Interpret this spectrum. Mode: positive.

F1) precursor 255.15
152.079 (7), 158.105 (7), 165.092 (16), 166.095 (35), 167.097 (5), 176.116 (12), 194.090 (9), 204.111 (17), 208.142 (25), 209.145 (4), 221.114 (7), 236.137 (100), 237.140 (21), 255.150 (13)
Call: Best ion formula, uncertain: C14H21O4+. The selected precursor is its M+2 isotope peak. Observed at 337 s.

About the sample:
Species: Euphorbiaceae
Mass spectrometer: Q-Exactive Plus
Preparation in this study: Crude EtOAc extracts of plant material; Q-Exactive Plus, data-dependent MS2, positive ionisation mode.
Extract: ethyl acetate
Material: plant crude extract
Method: Q-Exactive Plus, ddMS2, positive mode
Setting: New Caledonia
Title: New Caledonian Euphorbiaceae part1
Keywords: euphorbiaceae, new-caledonia
